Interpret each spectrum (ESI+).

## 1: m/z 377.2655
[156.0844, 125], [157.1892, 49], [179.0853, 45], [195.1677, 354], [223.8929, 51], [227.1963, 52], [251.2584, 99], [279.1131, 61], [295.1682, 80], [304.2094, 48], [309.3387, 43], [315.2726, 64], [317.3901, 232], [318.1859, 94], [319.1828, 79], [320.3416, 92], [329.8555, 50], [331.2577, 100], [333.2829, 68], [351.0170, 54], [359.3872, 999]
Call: Ion formula probably C21H38NaO4+. Another ion of the same compound would help confirm this. RT 8.7 min.

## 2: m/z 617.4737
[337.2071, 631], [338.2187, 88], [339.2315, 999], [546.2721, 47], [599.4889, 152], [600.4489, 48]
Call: Ion formula probably C36H66NaO6+. A better scan would help confirm this. Estimated probability 0.79. RT 8.8 min.
Peak assignments: 339.2315 = C23H31O2+

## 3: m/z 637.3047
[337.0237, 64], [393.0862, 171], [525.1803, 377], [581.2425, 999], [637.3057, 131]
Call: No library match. Formula candidates: C29H49O15+, score 0.87. Top candidate: [M+H]+ of C29H48O15. Under C29H49O15+: peaks explained: 581.2425 C25H41O15+, 525.1803 C21H33O15+, 393.0862 C11H21O15+, 337.0237 C7H13O15+. Precursor loses C4H8 to 581.2425. RT 8.3 min.

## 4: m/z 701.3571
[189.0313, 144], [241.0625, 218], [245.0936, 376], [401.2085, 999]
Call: Ion formula probably C35H59O10P2+. Estimated probability 0.75. RT 8.6 min.
Peak assignments: 189.0313 = C7H10O4P+ | 241.0625 = C11H14O4P+ | 245.0936 = C11H18O4P+ | 401.2085 = C20H34O6P+

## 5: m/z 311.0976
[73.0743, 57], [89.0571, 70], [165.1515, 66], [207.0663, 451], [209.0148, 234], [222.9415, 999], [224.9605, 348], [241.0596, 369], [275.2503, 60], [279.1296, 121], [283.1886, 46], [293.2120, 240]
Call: Reads as siloxane background ion. A better scan would help confirm this. Estimated probability 0.93. RT 8.4 min.

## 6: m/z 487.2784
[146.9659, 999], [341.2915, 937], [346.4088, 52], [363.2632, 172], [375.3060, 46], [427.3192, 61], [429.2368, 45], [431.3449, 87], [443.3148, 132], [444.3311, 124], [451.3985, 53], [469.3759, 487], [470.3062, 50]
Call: Ion formula probably C23H45NaO7P+. A better scan would help confirm this. RT 8.9 min.

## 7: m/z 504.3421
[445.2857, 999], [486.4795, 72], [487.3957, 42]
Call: Composition C24H52NNaO6P+; not identified further. Another ion of the same compound would help confirm this. Some main peaks are unassigned, so the spectrum may be mixed. RT 8.5 min.

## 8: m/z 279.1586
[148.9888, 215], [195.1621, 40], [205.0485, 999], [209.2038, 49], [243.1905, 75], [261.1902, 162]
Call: Composition C16H23O4+; not identified further. A better scan would help confirm this. Some main peaks are unassigned, so the spectrum may be mixed. RT 8.8 min.

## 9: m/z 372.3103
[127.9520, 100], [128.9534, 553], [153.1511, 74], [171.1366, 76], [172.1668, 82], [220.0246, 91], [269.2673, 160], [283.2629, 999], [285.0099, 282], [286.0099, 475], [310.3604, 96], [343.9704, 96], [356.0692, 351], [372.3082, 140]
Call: Ion formula probably C21H42NO4+. A better scan would help confirm this. RT 8.7 min.

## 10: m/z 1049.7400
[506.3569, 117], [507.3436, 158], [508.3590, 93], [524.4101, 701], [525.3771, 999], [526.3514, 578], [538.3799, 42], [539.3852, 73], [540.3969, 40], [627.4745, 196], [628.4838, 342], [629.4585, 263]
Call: Composition C52H109N2O14P2+; not identified further. The selected precursor is its M+2 isotope peak. RT 9.2 min.

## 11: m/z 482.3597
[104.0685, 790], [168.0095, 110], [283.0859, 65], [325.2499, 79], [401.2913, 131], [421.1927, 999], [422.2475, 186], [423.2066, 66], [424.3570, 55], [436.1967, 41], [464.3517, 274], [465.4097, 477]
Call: Composition C24H53NO6P+; not identified further. A better scan would help confirm this. RT 8.5 min.

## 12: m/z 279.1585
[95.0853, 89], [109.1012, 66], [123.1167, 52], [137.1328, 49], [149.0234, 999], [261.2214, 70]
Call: Tentatively Dibutyl phthalate, CCCCOC(=O)c1ccccc1C(=O)OCCCC or a related isomer (C16H22O4, [M+H]+). Estimated probability 0.50. RT 9.4 min.
Peak assignments: 95.0853 = C7H11+ | 109.1012 = C8H13+ | 123.1167 = C9H15+ | 137.1328 = C10H17+ | 149.0234 = C8H5O3+
Candidates for C16H22O4 [M+H]+, with the chance of each: Dibutyl phthalate, CCCCOC(=O)c1ccccc1C(=O)OCCCC, p=0.50 | Diisobutyl phthalate, CC(C)COC(=O)c1ccccc1C(=O)OCC(C)C, p=0.07 | MEHP, CCCCC(CC)COC(=O)c1ccccc1C(=O)O, p=0.05 | not listed, p=0.38

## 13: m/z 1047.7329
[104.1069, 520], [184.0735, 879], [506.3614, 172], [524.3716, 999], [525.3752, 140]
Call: Composition C52H109N2O14P2+; not identified further. Estimated probability 0.99. RT 9.2 min.
Peak assignments: 104.1069 = C5H14NO+ | 184.0735 = C5H15NO4P+

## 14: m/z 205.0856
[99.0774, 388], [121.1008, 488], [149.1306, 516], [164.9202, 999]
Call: Ion formula probably C12H13O3+. A better scan would help confirm this. RT 8.8 min.

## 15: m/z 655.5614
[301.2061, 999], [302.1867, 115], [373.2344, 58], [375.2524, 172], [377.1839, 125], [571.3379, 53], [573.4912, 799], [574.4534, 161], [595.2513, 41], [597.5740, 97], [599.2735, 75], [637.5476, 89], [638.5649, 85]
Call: Ion formula probably C38H75N2O6+. A better scan would help confirm this. RT 9.1 min.

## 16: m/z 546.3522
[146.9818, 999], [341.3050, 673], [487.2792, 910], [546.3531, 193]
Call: Probably LPC 18:0, C26H54NO7P, as [M+Na]+. Estimated probability 0.74. RT 8.8 min.
Peak assignments: 146.9818 = C2H5NaO4P+ | 341.3050 = C21H41O3+ | 487.2792 = C23H45NaO7P+ (loss of C3H9N) | 546.3531 = C26H54NNaO7P+ (precursor)

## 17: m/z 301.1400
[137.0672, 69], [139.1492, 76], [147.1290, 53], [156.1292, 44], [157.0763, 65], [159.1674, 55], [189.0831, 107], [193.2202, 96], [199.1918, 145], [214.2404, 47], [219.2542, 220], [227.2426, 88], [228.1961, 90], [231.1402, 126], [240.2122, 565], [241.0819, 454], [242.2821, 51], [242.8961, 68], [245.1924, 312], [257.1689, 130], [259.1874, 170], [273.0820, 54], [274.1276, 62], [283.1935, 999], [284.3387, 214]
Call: Ion formula probably C16H22NaO4+. A better scan would help confirm this. RT 9.1 min.

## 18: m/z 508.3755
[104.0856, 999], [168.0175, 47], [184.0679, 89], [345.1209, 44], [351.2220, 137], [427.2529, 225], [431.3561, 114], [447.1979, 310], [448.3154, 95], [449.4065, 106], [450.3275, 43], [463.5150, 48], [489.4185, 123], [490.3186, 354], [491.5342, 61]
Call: Ion formula probably C26H55NO6P+. Some main peaks are unassigned, so the spectrum may be mixed. RT 8.6 min.

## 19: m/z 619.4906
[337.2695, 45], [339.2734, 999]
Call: Ion formula probably C36H68NaO6+. A better scan would help confirm this. Some main peaks are unassigned, so the spectrum may be mixed. RT 9.1 min.

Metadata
Mass spectrometer: LTQ Velos ETD
Preparation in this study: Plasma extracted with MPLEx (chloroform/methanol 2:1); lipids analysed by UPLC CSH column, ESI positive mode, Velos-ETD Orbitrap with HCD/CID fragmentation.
Method: LC-MS/MS lipidomics, positive mode
Run type: pooled QC
Title: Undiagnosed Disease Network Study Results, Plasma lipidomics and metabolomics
